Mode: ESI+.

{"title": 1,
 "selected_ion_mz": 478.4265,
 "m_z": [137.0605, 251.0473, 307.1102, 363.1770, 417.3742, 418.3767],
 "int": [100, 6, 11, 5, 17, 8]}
Ion formula probably C30H56NO3+. This ion alone may not settle the call. Confidence 0.59. It comes off at 522 s.
Annotated peaks: 137.0605 C8H9O2+; 417.3742 C28H49O2+ (loss of C2H7NO)

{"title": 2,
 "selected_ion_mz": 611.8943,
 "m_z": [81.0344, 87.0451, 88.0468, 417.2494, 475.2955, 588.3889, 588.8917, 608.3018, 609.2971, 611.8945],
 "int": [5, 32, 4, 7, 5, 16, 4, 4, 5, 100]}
Low-mass fragments fit 87.0451 C4H7O2+, 81.0344 C5H5O+. It comes off at 549 s.

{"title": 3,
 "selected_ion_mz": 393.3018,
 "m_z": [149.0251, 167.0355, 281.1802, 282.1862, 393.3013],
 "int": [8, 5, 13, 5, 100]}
Ion formula probably C22H42NaO4+. It comes off at 566 s.

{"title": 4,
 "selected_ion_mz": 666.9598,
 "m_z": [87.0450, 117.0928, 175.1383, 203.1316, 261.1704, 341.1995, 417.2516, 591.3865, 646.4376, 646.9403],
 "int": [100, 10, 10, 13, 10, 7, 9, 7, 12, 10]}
Low-mass fragments fit 87.0450 C4H7O2+. It comes off at 570 s.

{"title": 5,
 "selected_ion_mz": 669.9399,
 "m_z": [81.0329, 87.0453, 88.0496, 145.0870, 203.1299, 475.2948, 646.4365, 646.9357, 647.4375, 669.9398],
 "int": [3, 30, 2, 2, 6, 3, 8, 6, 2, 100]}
Low-mass fragments fit 145.0870 C7H13O3+, 87.0453 C4H7O2+. It comes off at 570 s.

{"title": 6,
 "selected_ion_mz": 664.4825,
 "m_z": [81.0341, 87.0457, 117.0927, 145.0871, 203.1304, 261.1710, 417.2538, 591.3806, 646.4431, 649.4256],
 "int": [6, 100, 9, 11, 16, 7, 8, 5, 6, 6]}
Low-mass fragments fit 145.0871 C7H13O3+, 117.0927 C6H13O2+. It comes off at 571 s.

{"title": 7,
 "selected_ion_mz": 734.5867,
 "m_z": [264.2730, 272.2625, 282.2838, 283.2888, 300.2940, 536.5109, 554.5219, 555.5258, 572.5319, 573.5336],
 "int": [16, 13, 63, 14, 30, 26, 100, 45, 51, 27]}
Neutral losses: C6H10O5 to 572.5319, C6H12O6 to 554.5219. It comes off at 579 s.

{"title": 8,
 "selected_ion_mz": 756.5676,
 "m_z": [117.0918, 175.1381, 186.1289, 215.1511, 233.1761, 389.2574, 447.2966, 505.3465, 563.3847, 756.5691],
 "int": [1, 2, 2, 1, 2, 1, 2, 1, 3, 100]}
Likely the lipid HexCer 34:0;O4 (C40H79NO10, [M+Na]+). This ion alone may not settle the call. Confidence 0.82. It comes off at 580 s.
Annotated peaks: 117.0918 C6H13O2+; 186.1289 C13H16N+; 233.1761 C12H25O4+; 389.2574 C20H37O7+; 563.3847 C29H55O10+; 756.5691 precursor

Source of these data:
Source: Mus musculus
Mass spectrometer: maXis
Preparation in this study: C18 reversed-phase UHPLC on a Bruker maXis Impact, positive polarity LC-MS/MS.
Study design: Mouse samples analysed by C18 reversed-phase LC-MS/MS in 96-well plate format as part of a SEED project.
Run details: method: C18 reversed-phase UHPLC, positive mode, maXis Impact
Data set: SEED - select analysis files
Tags: SEED
Repository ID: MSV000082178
